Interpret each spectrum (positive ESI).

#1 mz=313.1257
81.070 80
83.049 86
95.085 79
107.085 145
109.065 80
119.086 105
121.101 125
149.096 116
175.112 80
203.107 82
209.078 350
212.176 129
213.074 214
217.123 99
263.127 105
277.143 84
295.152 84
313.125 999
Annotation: Likely formula C13H22O7 ([M+Na]+, ion C13H22NaO7+). A better scan would help confirm this. (p = 0.85). RT 6.2 min.
Peak assignments: 313.125 C13H22NaO7+ precursor; 213.074 C8H14NaO5+; 209.078 C9H14NaO4+; 175.112 C12H15O+; 149.096 C10H13O+; 121.101 C9H13+; 119.086 C9H11+; 109.065 C7H9O+; 107.085 C8H11+; 95.085 C7H11+; 83.049 C5H7O+; 81.070 C6H9+

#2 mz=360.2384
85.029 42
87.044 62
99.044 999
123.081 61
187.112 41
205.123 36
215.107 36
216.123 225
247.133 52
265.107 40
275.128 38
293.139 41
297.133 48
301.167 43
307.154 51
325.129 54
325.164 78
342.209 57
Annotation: Ion formula probably C18H34NO6+. The call may need more than this one scan. (p = 0.65). RT 6.2 min.
Peak assignments: 247.133 C15H19O3+; 216.123 C10H18NO4+; 187.112 C13H15O+; 123.081 C8H11O+; 99.044 C5H7O2+; 87.044 C4H7O2+; 85.029 C4H5O2+

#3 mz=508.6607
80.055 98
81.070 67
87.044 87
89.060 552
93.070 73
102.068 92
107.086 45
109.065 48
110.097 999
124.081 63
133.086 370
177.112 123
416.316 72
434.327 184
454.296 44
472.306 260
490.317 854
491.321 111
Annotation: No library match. No formula scored well. Fragments with one fitting formula: 133.086 C6H13O3+, 110.097 C7H12N+, 93.070 C7H9+, 89.060 C4H9O2+, 87.044 C4H7O2+, 81.070 C6H9+. Often a marker: 133.086 (polyethylene glycol unit), 89.060 (polyethylene glycol unit); isomers are possible. RT 6.3 min.

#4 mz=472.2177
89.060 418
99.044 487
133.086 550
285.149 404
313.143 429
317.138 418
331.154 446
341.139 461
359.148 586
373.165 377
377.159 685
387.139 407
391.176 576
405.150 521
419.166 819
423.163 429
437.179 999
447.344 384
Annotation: Likely formula C22H30O10 ([M+NH4]+, ion C22H34NO10+). (p = 0.94). RT 6.3 min.
Peak assignments: 391.176 C21H27O7+; 377.159 C20H25O7+; 373.165 C21H25O6+; 341.139 C20H21O5+; 331.154 C19H23O5+; 313.143 C19H21O4+; 133.086 C6H13O3+; 99.044 C5H7O2+; 89.060 C4H9O2+

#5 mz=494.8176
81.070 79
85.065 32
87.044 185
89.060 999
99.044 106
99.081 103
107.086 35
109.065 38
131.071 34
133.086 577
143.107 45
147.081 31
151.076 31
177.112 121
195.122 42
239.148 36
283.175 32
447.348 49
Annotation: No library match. No formula scored well. Fragments with one fitting formula: 133.086 C6H13O3+, 99.081 C6H11O+, 99.044 C5H7O2+, 89.060 C4H9O2+, 87.044 C4H7O2+, 81.070 C6H9+. Often a marker: 133.086 (polyethylene glycol unit), 89.060 (polyethylene glycol unit); isomers are possible. RT 6.3 min.

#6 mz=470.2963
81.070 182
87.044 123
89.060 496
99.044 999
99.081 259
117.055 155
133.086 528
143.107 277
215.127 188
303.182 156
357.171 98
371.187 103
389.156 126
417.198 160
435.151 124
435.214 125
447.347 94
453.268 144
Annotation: Likely formula C21H40O10 ([M+NH4]+, ion C21H44NO10+). (p = 0.87). RT 6.4 min.
Peak assignments: 215.127 C11H19O4+; 143.107 C8H15O2+; 133.086 C6H13O3+; 117.055 C5H9O3+; 99.081 C6H11O+; 99.044 C5H7O2+; 89.060 C4H9O2+; 87.044 C4H7O2+; 81.070 C6H9+

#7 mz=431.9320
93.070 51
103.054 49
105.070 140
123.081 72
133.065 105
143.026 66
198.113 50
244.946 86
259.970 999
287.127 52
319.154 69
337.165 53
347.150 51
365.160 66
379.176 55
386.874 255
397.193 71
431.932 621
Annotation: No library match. No formula scored well. Losses from the precursor: C2H7N to 386.874. Fragments with one fitting formula: 123.081 C8H11O+, 105.070 C8H9+, 93.070 C7H9+. RT 6.4 min.

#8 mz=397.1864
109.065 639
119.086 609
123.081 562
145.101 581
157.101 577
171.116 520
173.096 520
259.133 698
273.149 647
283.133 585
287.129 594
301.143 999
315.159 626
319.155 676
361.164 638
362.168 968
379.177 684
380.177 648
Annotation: Reads as calcium adduct ion (CaC17H31N3O5+). (p = 0.57). RT 6.4 min.

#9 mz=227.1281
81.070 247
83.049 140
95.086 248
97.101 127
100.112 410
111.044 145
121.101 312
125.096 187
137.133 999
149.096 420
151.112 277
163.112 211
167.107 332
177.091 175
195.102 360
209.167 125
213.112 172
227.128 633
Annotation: Likely formula C12H18O4 ([M+H]+, ion C12H19O4+). (p = 0.89). RT 6.4 min.
Peak assignments: 227.128 C12H19O4+ precursor; 213.112 C11H17O4+; 195.102 C11H15O3+; 177.091 C11H13O2+; 167.107 C10H15O2+; 163.112 C11H15O+; 151.112 C10H15O+; 149.096 C10H13O+; 137.133 C10H17+; 125.096 C8H13O+; 121.101 C9H13+; 111.044 C6H7O2+; 97.101 C7H13+; 95.086 C7H11+; 83.049 C5H7O+; 81.070 C6H9+

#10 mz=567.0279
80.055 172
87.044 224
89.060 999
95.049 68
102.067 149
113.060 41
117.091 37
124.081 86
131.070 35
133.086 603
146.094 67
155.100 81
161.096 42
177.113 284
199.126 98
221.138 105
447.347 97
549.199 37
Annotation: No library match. No formula scored well. Fragments with one fitting formula: 133.086 C6H13O3+, 89.060 C4H9O2+, 87.044 C4H7O2+. Often a marker: 133.086 (polyethylene glycol unit), 89.060 (polyethylene glycol unit); isomers are possible. RT 6.4 min.

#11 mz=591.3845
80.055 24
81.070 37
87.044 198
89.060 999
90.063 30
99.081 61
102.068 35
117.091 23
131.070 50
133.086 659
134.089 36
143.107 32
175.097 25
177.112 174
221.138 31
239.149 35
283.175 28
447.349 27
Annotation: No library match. Candidate ion formulas, none certain: C29H55N2O10+ (score 0.20, explains 88%). Fragments with one fitting formula: 133.086 C6H13O3+, 131.070 C6H11O3+, 99.081 C6H11O+, 89.060 C4H9O2+, 87.044 C4H7O2+. Often a marker: 133.086 (polyethylene glycol unit), 89.060 (polyethylene glycol unit); isomers are possible. RT 6.5 min.

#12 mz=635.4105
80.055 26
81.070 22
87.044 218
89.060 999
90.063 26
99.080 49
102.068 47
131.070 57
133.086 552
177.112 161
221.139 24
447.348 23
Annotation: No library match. Candidate ion formulas, none certain: C31H59N2O11+ (score 0.14, explains 88%). Fragments with one fitting formula: 133.086 C6H13O3+, 131.070 C6H11O3+, 89.060 C4H9O2+, 87.044 C4H7O2+. Often a marker: 133.086 (polyethylene glycol unit), 89.060 (polyethylene glycol unit); isomers are possible. RT 6.6 min.

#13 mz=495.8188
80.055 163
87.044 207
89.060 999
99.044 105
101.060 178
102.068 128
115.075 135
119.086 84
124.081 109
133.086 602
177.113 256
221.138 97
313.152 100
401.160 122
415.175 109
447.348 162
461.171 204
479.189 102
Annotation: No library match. No formula scored well. Fragments with one fitting formula: 133.086 C6H13O3+, 119.086 C9H11+, 115.075 C6H11O2+, 99.044 C5H7O2+, 89.060 C4H9O2+, 87.044 C4H7O2+. Often a marker: 133.086 (polyethylene glycol unit), 89.060 (polyethylene glycol unit); isomers are possible. RT 6.7 min.

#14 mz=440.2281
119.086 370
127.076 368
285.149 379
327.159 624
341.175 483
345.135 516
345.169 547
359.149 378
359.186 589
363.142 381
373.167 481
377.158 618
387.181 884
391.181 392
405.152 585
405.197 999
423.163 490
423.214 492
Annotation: Likely formula C22H30O8 ([M+NH4]+, ion C22H34NO8+). A better scan would help confirm this. (p = 0.88). RT 6.7 min.
Peak assignments: 387.181 C22H27O6+; 359.186 C21H27O5+; 359.149 C20H23O6+; 345.169 C20H25O5+; 345.135 C19H21O6+; 341.175 C21H25O4+; 327.159 C20H23O4+; 127.076 C7H11O2+; 119.086 C9H11+

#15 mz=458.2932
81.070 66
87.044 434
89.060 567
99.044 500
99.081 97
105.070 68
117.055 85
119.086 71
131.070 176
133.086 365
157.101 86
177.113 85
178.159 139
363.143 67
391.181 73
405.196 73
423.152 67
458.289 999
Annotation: Ion formula probably C27H40NO5+. (p = 0.78). RT 6.8 min.
Peak assignments: 458.289 C27H40NO5+ precursor; 178.159 C12H20N+; 157.101 C12H13+; 131.070 C6H11O3+; 119.086 C9H11+; 117.055 C5H9O3+; 105.070 C8H9+; 99.081 C6H11O+; 99.044 C5H7O2+; 87.044 C4H7O2+; 81.070 C6H9+

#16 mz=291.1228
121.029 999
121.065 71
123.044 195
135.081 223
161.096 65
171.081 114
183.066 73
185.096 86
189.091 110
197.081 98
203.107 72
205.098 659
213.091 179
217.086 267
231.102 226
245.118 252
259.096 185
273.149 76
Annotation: Likely formula C16H18O5 ([M+H]+, ion C16H19O5+). (p = 0.84). RT 6.9 min.
Peak assignments: 259.096 C15H15O4+; 245.118 C15H17O3+; 231.102 C14H15O3+; 217.086 C13H13O3+; 213.091 C14H13O2+; 203.107 C13H15O2+; 197.081 C10H13O4+; 189.091 C12H13O2+; 185.096 C13H13O+; 183.066 C9H11O4+; 171.081 C12H11O+; 161.096 C11H13O+; 135.081 C9H11O+; 123.044 C7H7O2+; 121.065 C8H9O+; 121.029 C7H5O2+

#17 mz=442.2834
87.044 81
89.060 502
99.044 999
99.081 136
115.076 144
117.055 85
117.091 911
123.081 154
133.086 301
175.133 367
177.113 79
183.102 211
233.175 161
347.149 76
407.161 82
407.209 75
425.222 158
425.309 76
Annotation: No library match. Candidate ion formulas, none certain: C20H44NO7S+ (score 0.11, explains 80%). Fragments with one fitting formula: 133.086 C6H13O3+, 123.081 C8H11O+, 117.091 C6H13O2+, 117.055 C5H9O3+, 115.076 C6H11O2+, 99.081 C6H11O+, 99.044 C5H7O2+, 89.060 C4H9O2+, 87.044 C4H7O2+. Often a marker: 133.086 (polyethylene glycol unit), 89.060 (polyethylene glycol unit); isomers are possible. RT 7.1 min.

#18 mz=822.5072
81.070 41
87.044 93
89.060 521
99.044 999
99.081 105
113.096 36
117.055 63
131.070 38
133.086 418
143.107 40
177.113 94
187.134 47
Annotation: Likely formula C37H72O18 ([M+NH4]+, ion C37H76NO18+). (p = 0.90). RT 7.1 min.
Peak assignments: 187.134 C10H19O3+; 177.113 C8H17O4+; 143.107 C8H15O2+; 133.086 C6H13O3+; 117.055 C5H9O3+; 99.081 C6H11O+; 99.044 C5H7O2+; 89.060 C4H9O2+; 87.044 C4H7O2+; 81.070 C6H9+

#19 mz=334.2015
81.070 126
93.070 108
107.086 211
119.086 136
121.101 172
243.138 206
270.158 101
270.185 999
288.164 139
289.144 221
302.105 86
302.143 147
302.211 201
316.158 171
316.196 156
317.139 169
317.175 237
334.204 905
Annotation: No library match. Candidate ion formulas, none certain: C19H28NO4+ (score 0.58, explains 68%). Top candidate: [M+NH4]+ of C19H24O4. Assuming C19H28NO4+: main product ions: 317.175 C19H25O4+, 289.144 C17H21O4+, 270.185 C18H24NO+, 243.138 C16H19O2+, 121.101 C9H13+, 119.086 C9H11+, 107.086 C8H11+, 93.070 C7H9+, 81.070 C6H9+. Losses from the precursor: NH3 to 317.175, C2H7N to 289.144, CH2O2 + H2O to 270.185, C3H9NO2 to 243.138. RT 7.2 min.

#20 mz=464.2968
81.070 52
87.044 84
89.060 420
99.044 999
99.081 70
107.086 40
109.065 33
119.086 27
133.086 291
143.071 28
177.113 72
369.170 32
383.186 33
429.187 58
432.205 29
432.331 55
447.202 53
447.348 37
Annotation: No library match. No formula scored well. Fragments with one fitting formula: 133.086 C6H13O3+, 99.081 C6H11O+, 99.044 C5H7O2+, 89.060 C4H9O2+, 87.044 C4H7O2+, 81.070 C6H9+. Often a marker: 133.086 (polyethylene glycol unit), 89.060 (polyethylene glycol unit); isomers are possible. RT 7.2 min.

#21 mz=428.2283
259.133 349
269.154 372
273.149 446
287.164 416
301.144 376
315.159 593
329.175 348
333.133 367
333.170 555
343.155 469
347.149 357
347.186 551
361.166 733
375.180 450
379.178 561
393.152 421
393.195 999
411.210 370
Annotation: Likely formula C21H30O8 ([M+NH4]+, ion C21H34NO8+). (p = 0.94). RT 7.3 min.
Peak assignments: 375.180 C21H27O6+; 361.166 C20H25O6+; 347.186 C20H27O5+; 347.149 C19H23O6+; 343.155 C20H23O5+; 333.170 C19H25O5+; 333.133 C18H21O6+; 329.175 C20H25O4+; 315.159 C19H23O4+; 301.144 C18H21O4+; 287.164 C18H23O3+; 269.154 C18H21O2+

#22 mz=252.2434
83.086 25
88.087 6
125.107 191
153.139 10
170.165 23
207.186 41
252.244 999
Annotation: Tentatively 2,3-dicyclohexyl-1,1-dimethylguanidine, CN(C)C(=NC1CCCCC1)NC1CCCCC1 (C15H29N3, [M+H]+). Likely class: Organonitrogen compounds. (p = 0.51). RT 7.5 min.
Structure candidates for C15H29N3 [M+H]+, most likely first: 2,3-dicyclohexyl-1,1-dimethylguanidine, CN(C)C(=NC1CCCCC1)NC1CCCCC1 0.51; not listed 0.49
Peak assignments: 252.244 C15H30N3+ precursor; 207.186 C13H23N2+; 170.165 C9H20N3+; 153.139 C9H17N2+; 125.107 C7H13N2+; 83.086 C6H11+

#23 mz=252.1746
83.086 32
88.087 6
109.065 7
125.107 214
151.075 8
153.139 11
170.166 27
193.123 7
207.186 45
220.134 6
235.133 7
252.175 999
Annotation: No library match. Candidate ion formulas, none certain: C10H26N3O2S+ (score 0.17, explains 66%). RT 7.5 min.

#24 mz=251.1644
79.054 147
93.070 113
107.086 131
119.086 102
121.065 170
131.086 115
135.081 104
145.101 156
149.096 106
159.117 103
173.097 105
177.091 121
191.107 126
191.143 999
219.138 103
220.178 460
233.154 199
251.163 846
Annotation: Likely formula C15H22O3 ([M+H]+, ion C15H23O3+). (p = 0.87). RT 7.7 min.
Peak assignments: 251.163 C15H23O3+ precursor; 233.154 C15H21O2+; 219.138 C14H19O2+; 191.143 C13H19O+; 191.107 C12H15O2+; 177.091 C11H13O2+; 173.097 C12H13O+; 159.117 C12H15+; 149.096 C10H13O+; 145.101 C11H13+; 135.081 C9H11O+; 131.086 C10H11+; 121.065 C8H9O+; 119.086 C9H11+; 107.086 C8H11+; 93.070 C7H9+; 79.054 C6H7+

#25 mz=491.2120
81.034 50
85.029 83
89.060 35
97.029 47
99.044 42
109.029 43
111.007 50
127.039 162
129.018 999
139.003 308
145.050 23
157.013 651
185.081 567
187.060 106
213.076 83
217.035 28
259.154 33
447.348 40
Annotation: Likely formula C22H34O12 ([M+H]+, ion C22H35O12+). (p = 0.80). RT 7.8 min.
Peak assignments: 213.076 C10H13O5+; 187.060 C8H11O5+; 185.081 C9H13O4+; 157.013 C6H5O5+; 129.018 C5H5O4+; 127.039 C6H7O3+; 111.007 C5H3O3+; 109.029 C6H5O2+; 99.044 C5H7O2+; 97.029 C5H5O2+; 85.029 C4H5O2+; 81.034 C5H5O+

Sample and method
Organism listed for the study: Coral reef
Sample: setting: coral reef, Mo'orea (mesocosm incubation); material: seawater exudate (dissolved organic matter)
Dataset: IIN - Coral Reef Metabolites Moorea
MassIVE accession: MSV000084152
